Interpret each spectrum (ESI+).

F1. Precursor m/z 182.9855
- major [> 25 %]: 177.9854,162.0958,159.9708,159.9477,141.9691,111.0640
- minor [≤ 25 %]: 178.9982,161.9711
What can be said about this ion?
Reads as inorganic or metal-containing ion. A better scan would help confirm this. Elutes at 3.6 min.

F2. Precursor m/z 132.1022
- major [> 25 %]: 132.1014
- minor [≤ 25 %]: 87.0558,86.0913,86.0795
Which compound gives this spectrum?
Ion formula probably C6H14NO2+. Elutes at 3.6 min.

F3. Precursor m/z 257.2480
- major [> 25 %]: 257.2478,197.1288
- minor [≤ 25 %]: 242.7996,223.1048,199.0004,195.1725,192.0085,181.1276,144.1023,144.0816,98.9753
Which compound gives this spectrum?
Ion formula probably C16H33O2+. A better scan would help confirm this. Some main peaks are unassigned, so the spectrum may be mixed. Elutes at 3.9 min.

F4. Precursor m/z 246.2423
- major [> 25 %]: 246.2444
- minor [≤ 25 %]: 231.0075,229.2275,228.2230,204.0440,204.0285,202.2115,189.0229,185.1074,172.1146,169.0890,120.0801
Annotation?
Ion formula probably C14H32NO2+. A better scan would help confirm this. Elutes at 4.0 min.

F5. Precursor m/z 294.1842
- major [> 25 %]: 294.1854 [C20H24NO+ precursor],233.1346 [C18H17+ (loss of C2H7NO)]
- minor [≤ 25 %]: 289.1652,234.1409,234.1021,218.1105,191.0790,187.1087,178.0789,105.0613,91.0505
Identity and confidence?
Ion formula probably C20H24NO+. Elutes at 4.2 min.

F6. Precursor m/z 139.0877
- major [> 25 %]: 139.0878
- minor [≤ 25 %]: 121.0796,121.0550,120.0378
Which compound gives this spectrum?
Ion formula probably C7H11N2O+. A better scan would help confirm this. Elutes at 4.2 min.

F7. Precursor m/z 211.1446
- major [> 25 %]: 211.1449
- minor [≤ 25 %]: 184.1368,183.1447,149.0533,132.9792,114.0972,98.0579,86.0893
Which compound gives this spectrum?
The ion is C11H19N2O2+. A better scan would help confirm this. Elutes at 4.3 min.

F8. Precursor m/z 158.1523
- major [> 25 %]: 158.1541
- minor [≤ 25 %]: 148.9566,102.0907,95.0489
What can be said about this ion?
Ion formula probably C9H20NO+. A better scan would help confirm this. Elutes at 4.3 min.

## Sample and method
Acquired on: maXis
Run type: blank
Project: Staphylococcus healthy skin isolates
